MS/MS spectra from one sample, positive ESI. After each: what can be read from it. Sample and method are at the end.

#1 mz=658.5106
low abundance (0-5%): 65.0128, 65.9557, 72.0545, 73.0655, 131.0701, 141.1856, 283.1728, 371.2275, 378.6609, 415.2556, 447.3466, 460.2745, 461.7009, 607.9675
less abundant (5-20%): 87.0446 [C4H7O2+], 107.0706 [C4H11O3+], 177.1117 [C8H17O4+]
abundant (20-100%): 89.0603 [C4H9O2+], 133.0860 [C6H13O3+], 459.2798 [C20H43O11+], 658.5073 [precursor]
Annotation: Ion C33H72NO11+, likely [M+NH4]+ of C33H68O11; structure open. Likely class: Organooxygen compounds. Confidence 0.77. Eluted at 5.9 min.
Possible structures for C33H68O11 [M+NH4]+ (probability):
C13-Alcohol-10-ethoxylate, CCCCCCCCCCCCCOCCOCCOCCOCCOCCOCCOCCOCCOCCOCCO 0.23
CCCCCCCCCCCC(C)OCCOCCOCCOCCOCCOCCOCCOCCOCCOCCO 0.20
CC(C)CCCCCCCCCCOCCOCCOCCOCCOCCOCCOCCOCCOCCOCCO 0.05
not listed 0.52

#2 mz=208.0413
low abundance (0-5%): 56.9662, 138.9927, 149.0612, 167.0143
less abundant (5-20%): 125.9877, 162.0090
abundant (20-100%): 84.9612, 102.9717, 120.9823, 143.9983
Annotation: Probably not a sample metabolite as such: calcium adduct ion, CaC7H10N3O2+. Confidence 0.80. Eluted at 5.9 min.

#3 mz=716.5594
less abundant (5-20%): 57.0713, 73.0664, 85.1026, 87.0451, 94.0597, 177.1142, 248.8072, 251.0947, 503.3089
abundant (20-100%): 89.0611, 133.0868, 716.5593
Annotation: Low-mass fragments fit 133.0868 C6H13O3+, 87.0451 C4H7O2+. Formula: undetermined. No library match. Eluted at 6.0 min.

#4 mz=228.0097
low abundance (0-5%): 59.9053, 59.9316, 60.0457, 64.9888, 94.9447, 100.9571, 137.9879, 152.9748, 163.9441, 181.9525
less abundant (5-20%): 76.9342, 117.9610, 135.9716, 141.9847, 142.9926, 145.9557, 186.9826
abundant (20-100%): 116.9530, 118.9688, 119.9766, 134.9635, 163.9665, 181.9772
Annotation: Likely inorganic or metal-containing ion. Confidence 0.80. Eluted at 6.0 min.

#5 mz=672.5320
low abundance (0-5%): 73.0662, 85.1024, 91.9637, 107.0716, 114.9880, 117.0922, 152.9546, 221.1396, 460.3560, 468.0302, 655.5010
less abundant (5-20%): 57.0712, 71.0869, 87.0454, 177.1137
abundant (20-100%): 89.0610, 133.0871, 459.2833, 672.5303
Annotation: Low-mass fragments fit 133.0871 C6H13O3+, 89.0610 C4H9O2+, 87.0454 C4H7O2+. Formula: undetermined. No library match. Eluted at 6.0 min.

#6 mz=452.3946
low abundance (0-5%): 57.0708 [C4H9+], 71.0864, 85.1017, 87.0447, 91.9624, 107.0705, 121.0857, 127.1486, 151.0964, 195.1225, 253.1296, 355.9998, 452.3939 [precursor]
less abundant (5-20%): 177.1122, 435.3684 [C24H51O6+]
abundant (20-100%): 89.0603, 133.0861, 239.1488 [C10H23O6+]
Annotation: [M+NH4]+ of C24H50O6; probably CCCCCCCCCCCCCCOCCOCCOCCOCCOCCO or a near isomer. Likely class: Organooxygen compounds. Confidence 0.75. Eluted at 6.0 min.
Possible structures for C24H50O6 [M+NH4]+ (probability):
CCCCCCCCCCCCCCOCCOCCOCCOCCOCCO 0.75
not listed 0.25

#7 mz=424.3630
less abundant (5-20%): 69.1023, 151.0966 [C6H15O4+], 195.1226 [C8H19O5+], 374.7928, 407.3334
abundant (20-100%): 89.0603, 133.0862, 239.1488 [C10H23O6+]
Annotation: [M+NH4]+ of C22H46O6; probably Laureth-5, CCCCCCCCCCCCOCCOCCOCCOCCOCCO or a near isomer. Likely class: Organooxygen compounds. Confidence 0.77. Eluted at 6.0 min.
Possible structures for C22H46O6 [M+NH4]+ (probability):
Laureth-5, CCCCCCCCCCCCOCCOCCOCCOCCOCCO 0.48
CCCCCCCCCCC(C)OCCOCCOCCOCCOCCO 0.17
CCCCCCCCCC(CC)OCCOCCOCCOCCOCCO 0.09
CCCCCCCC(CCCC)OCCOCCOCCOCCOCCO 0.04
not listed 0.22

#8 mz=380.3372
less abundant (5-20%): 57.0709 [C4H9+], 303.9939, 327.0179, 363.3128 [C20H43O5+]
abundant (20-100%): 89.0603, 133.0861, 195.1235 [C8H19O5+]
Annotation: [M+NH4]+ of C20H42O5; a weak lead is 3,6,9,12-Tetraoxatetracosan-1-ol, CCCCCCCCCCCCOCCOCCOCCOCCO or something close to it. Likely class: Organooxygen compounds. Confidence 0.67. Eluted at 6.0 min.
Possible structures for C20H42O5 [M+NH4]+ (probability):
3,6,9,12-Tetraoxatetracosan-1-ol, CCCCCCCCCCCCOCCOCCOCCOCCO 0.67
2-[2-[2-(2-dodecan-2-yloxyethoxy)ethoxy]ethoxy]ethanol, CCCCCCCCCCC(C)OCCOCCOCCOCCO 0.09
2-[2-[2-(2-dodecan-3-yloxyethoxy)ethoxy]ethoxy]ethanol, CCCCCCCCCC(CC)OCCOCCOCCOCCO 0.06
not listed 0.18

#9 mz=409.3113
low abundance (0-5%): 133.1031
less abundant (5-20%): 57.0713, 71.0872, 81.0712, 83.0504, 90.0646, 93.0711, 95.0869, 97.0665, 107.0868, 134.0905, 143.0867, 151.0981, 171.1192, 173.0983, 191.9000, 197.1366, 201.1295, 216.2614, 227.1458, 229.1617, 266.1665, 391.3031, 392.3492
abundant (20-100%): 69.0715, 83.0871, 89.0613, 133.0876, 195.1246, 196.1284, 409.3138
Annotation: Best ion formula, uncertain: C28H41O2+. This scan alone may not settle the call. Much of the strong signal is not assigned to this ion. Eluted at 6.0 min.

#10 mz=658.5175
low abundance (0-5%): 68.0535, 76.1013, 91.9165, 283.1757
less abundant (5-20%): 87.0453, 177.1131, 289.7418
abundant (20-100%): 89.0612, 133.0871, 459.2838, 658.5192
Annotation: Low-mass fragments fit 133.0871 C6H13O3+, 87.0453 C4H7O2+. Formula: undetermined. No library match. Eluted at 6.0 min.

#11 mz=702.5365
low abundance (0-5%): 71.0864 [C5H11+], 73.9215, 314.8667
less abundant (5-20%): 87.0448 [C4H7O2+], 177.1126 [C8H17O4+]
abundant (20-100%): 89.0604 [C4H9O2+], 133.0862 [C6H13O3+], 503.3047 [C22H47O12+], 702.5414 [precursor]
Annotation: Ion C35H76NO12+, likely [M+NH4]+ of C35H72O12; structure open. Likely class: Organooxygen compounds. Confidence 0.87. Eluted at 6.0 min.
Possible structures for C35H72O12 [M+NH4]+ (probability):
CCCCCCCCCCCCCOCCOCCOCCOCCOCCOCCOCCOCCOCCOCCOCCO 0.46
CC(C)CCCCCCCCCCOCCOCCOCCOCCOCCOCCOCCOCCOCCOCCOCCO 0.04
not listed 0.50

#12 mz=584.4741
low abundance (0-5%): 73.0655, 85.1020, 106.8929, 107.0709, 131.0710, 221.1388, 283.1760, 327.2019, 551.1667, 567.4503 [C30H63O9+]
less abundant (5-20%): 57.0709 [C4H9+], 71.0864 [C5H11+], 87.0448 [C4H7O2+], 177.1124 [C8H17O4+]
abundant (20-100%): 89.0605 [C4H9O2+], 133.0862 [C6H13O3+], 371.2281 [C16H35O9+], 584.4749 [precursor]
Annotation: [M+NH4]+ of C30H62O9; a weak lead is CCCCCCCCCCCCCCOCCOCCOCCOCCOCCOCCOCCOCCO or something close to it. Likely class: Organooxygen compounds. Confidence 0.63. Eluted at 6.1 min.
Possible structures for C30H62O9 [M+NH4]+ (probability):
CCCCCCCCCCCCCCOCCOCCOCCOCCOCCOCCOCCOCCO 0.63
not listed 0.37

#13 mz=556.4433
low abundance (0-5%): 57.0417, 57.0708, 87.0448, 91.0581, 144.9843, 221.1375, 539.4139
less abundant (5-20%): 107.0709 [C4H11O3+], 177.1123 [C8H17O4+], 556.4432 [precursor]
abundant (20-100%): 89.0604 [C4H9O2+], 133.0860 [C6H13O3+], 371.2279 [C16H35O9+]
Annotation: [M+NH4]+ of C28H58O9; probably Octaethylene glycol monododecyl ether, CCCCCCCCCCCCOCCOCCOCCOCCOCCOCCOCCOCCO or a near isomer. Likely class: Organooxygen compounds. Confidence 0.74. Eluted at 6.1 min.
Possible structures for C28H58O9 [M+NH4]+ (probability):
Octaethylene glycol monododecyl ether, CCCCCCCCCCCCOCCOCCOCCOCCOCCOCCOCCOCCO 0.74
not listed 0.26

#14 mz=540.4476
low abundance (0-5%): 71.0865 [C5H11+], 73.0656, 85.1018, 87.0447, 103.0397, 107.0707, 197.1902, 221.1385, 283.1735, 341.1819
less abundant (5-20%): 57.0708 [C4H9+], 177.1125, 523.4227 [C28H59O8+], 540.4476 [precursor]
abundant (20-100%): 89.0604, 133.0862, 327.2016 [C14H31O8+]
Annotation: [M+NH4]+ of C28H58O8; a weak lead is CCCCCCCCCCCCCCOCCOCCOCCOCCOCCOCCOCCO or something close to it. Likely class: Organooxygen compounds. Confidence 0.61. Eluted at 6.1 min.
Possible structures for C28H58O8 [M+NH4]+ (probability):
CCCCCCCCCCCCCCOCCOCCOCCOCCOCCOCCOCCO 0.61
not listed 0.39

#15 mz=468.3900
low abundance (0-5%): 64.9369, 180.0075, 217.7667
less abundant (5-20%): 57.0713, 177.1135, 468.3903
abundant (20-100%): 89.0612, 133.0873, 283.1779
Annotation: Ion C24H54NO7+, likely [M+NH4]+ of C24H50O7; structure open. Eluted at 6.1 min.

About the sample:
Sample origin: Solanum tuberosum
Mass spectrometer: Orbitrap
Extract: methanol with 1% acetic acid
Material: tuber skin (periderm)
